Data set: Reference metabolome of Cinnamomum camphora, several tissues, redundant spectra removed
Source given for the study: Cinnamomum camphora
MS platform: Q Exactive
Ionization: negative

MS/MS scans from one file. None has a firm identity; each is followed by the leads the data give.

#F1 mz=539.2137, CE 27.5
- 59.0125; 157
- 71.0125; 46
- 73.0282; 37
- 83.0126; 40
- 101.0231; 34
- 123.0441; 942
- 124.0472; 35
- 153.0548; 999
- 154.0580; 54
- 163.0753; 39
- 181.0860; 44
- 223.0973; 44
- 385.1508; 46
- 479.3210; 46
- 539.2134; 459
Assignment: Ranked ion formulas (unconfirmed): C27H31N4O8-, score 0.14. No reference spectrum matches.

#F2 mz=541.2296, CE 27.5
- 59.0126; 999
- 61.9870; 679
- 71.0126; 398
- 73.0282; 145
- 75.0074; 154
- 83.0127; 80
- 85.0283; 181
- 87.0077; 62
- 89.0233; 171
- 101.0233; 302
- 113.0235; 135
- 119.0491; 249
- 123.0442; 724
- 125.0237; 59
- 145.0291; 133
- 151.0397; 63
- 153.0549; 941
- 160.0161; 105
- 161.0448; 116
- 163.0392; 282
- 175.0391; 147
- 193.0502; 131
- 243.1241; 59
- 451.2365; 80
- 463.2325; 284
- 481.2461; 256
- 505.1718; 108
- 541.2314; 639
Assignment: Ranked ion formulas (unconfirmed): C27H33N4O8-, score 0.08. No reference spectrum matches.

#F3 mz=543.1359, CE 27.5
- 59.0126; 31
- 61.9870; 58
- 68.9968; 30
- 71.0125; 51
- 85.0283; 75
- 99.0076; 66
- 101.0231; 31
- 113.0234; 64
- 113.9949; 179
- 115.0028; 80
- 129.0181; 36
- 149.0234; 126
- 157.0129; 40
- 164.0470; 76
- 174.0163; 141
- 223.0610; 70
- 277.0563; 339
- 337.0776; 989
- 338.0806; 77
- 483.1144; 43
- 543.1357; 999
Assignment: No formula scored well. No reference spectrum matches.

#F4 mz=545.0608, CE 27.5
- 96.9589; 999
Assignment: Likely inorganic or metal-containing ion.

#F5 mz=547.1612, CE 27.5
- 57.0332; 91
- 59.0125; 73
- 61.9871; 118
- 83.0126; 92
- 85.0282; 153
- 109.0284; 145
- 123.0442; 365
- 125.0234; 544
- 129.0184; 62
- 135.0441; 61
- 151.0393; 63 <C8H7O3->
- 161.0234; 63
- 167.0341; 681 <C8H7O4->
- 176.0470; 62
- 177.0186; 244 <C9H5O4->
- 189.0186; 525
- 190.0260; 111
- 191.0344; 101 <C10H7O4->
- 203.0343; 64 <C11H7O4->
- 205.0863; 67 <C12H13O3->
- 216.0059; 105
- 217.0137; 373
- 219.0294; 122 <C11H7O5->
- 231.0296; 101 <C12H7O5->
- 341.0664; 999 <C18H13O7->
- 342.0700; 104
- 385.1293; 380 <C21H21O7->
- 419.1137; 102 <C24H19O7->
Assignment: Ion formula probably C30H27O10-.

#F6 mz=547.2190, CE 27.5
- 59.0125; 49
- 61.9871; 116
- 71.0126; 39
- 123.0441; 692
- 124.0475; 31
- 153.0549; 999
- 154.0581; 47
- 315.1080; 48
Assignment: Ranked ion formulas (unconfirmed): C29H31N4O7-, score 0.08. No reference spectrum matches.

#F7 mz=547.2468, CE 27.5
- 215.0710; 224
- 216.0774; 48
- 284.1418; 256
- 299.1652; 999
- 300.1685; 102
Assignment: Ranked ion formulas (unconfirmed): C19H39N4O14-, score 0.23. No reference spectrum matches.

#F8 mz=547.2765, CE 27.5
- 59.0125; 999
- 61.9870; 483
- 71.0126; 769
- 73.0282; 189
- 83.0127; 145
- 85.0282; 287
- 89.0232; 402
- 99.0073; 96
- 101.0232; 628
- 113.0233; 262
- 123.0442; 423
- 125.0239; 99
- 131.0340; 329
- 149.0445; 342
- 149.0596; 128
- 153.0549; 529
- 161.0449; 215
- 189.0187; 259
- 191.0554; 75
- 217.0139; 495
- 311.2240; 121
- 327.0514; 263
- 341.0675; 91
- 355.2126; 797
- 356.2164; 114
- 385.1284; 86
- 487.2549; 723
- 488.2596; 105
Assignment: Mass differences fit C2H4O2 to 487.2549. Ranked ion formulas (unconfirmed): C27H39N4O8-, score 0.10. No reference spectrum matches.

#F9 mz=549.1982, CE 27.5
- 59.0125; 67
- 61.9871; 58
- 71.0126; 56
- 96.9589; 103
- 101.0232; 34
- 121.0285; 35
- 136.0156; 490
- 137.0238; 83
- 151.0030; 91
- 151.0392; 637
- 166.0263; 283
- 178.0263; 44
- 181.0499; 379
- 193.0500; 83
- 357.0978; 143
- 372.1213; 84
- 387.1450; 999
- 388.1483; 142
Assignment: Mass differences fit C6H10O5 to 387.1450. Small ions: 166.0263 C6H4N3O3-. No formula scored well. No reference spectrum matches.

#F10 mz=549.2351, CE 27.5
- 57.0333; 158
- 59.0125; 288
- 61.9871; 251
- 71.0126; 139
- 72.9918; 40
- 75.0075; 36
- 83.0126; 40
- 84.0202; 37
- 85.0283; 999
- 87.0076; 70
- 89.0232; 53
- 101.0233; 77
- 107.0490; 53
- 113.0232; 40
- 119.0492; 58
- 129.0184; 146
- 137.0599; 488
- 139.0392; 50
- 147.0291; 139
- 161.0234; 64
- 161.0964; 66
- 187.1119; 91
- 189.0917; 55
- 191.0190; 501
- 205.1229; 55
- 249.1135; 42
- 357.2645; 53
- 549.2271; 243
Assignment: Ranked ion formulas (unconfirmed): C29H33N4O7-, score 0.10. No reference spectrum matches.

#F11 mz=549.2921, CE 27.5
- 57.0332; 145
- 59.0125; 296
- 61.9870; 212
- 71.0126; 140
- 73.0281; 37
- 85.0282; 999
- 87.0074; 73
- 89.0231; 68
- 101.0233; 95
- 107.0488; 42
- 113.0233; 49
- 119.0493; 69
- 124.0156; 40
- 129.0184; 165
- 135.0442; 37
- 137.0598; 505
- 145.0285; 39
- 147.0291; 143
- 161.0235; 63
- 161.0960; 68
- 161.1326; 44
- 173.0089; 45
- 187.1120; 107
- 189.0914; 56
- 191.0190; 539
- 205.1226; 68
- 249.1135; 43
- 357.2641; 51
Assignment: Ranked ion formulas (unconfirmed): C27H41N4O8-, score 0.10. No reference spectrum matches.

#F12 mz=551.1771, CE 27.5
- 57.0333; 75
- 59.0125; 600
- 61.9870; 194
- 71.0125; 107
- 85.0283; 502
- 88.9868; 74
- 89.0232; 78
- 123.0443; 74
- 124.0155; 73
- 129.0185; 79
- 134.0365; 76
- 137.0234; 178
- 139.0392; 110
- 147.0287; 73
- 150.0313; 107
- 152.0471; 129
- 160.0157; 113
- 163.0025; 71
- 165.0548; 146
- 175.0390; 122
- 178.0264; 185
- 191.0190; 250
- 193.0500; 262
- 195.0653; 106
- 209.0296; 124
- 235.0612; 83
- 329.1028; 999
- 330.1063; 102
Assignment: Ion formula C26H31O13-; adduct and structure open.

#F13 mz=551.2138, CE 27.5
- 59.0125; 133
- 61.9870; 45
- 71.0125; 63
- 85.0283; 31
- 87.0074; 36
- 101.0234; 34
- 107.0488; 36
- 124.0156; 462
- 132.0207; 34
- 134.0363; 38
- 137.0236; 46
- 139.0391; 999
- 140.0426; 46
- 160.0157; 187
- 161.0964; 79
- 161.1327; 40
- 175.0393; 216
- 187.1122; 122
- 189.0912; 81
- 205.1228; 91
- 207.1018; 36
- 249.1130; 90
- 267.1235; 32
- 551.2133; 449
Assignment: Ranked ion formulas (unconfirmed): C28H31N4O8-, score 0.08. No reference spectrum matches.

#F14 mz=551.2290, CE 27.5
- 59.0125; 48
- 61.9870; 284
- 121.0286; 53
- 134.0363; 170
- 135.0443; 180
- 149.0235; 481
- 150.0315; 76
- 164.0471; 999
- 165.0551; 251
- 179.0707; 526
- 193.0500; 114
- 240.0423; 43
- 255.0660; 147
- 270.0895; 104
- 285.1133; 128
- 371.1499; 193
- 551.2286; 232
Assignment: Small ions: 150.0315 C6H4N3O2-. Ranked ion formulas (unconfirmed): C24H35N6O7S-, score 0.11. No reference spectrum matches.

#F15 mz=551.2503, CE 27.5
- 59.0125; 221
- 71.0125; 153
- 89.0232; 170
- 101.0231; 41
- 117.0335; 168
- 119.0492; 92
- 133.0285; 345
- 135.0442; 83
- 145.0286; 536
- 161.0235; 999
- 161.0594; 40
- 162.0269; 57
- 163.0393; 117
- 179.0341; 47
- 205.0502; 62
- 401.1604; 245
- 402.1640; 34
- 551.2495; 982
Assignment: Ranked ion formulas (unconfirmed): C29H35N4O7-, score 0.11. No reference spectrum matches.

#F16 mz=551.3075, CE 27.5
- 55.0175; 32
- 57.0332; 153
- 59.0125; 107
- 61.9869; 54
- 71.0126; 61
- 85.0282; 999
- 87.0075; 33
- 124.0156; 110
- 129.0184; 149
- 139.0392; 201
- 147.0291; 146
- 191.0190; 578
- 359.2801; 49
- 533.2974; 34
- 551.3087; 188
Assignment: Ranked ion formulas (unconfirmed): C27H43N4O8-, score 0.19. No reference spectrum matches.

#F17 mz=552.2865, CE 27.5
- 59.0125; 45
- 61.9871; 55
- 78.9578; 284
- 168.0416; 49
- 224.0688; 112
- 253.2169; 89 <C16H29O2->
- 277.2173; 999 <C18H29O2->
- 278.2206; 118
- 502.2942; 752
- 503.2981; 121
Assignment: A weak lead: LPC 18:3, C26H48NO7P, [M+Cl]-.

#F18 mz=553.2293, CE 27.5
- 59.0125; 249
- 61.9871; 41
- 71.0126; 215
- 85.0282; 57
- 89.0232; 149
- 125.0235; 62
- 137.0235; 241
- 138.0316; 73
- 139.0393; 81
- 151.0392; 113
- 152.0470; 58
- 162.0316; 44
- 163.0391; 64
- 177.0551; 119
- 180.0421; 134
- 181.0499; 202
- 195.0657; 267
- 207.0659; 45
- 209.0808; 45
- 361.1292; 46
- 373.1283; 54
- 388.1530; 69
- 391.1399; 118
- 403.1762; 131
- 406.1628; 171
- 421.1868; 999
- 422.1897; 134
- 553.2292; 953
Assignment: Mass differences fit C5H8O4 to 421.1868. Small ions: 152.0470 C6H6N3O2-. No formula scored well. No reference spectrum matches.

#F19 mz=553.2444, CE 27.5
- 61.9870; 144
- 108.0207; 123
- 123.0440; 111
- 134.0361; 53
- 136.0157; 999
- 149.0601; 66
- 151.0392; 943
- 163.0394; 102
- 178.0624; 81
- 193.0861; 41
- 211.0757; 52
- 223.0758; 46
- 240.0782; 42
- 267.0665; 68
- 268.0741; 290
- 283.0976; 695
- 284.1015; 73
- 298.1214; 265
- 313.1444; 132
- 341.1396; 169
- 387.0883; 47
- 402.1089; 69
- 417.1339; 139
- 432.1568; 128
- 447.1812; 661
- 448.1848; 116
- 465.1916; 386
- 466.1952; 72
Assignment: Small ions: 108.0207 C4H2N3O-. Ranked ion formulas (unconfirmed): C24H37N6O7S-, score 0.11. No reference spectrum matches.
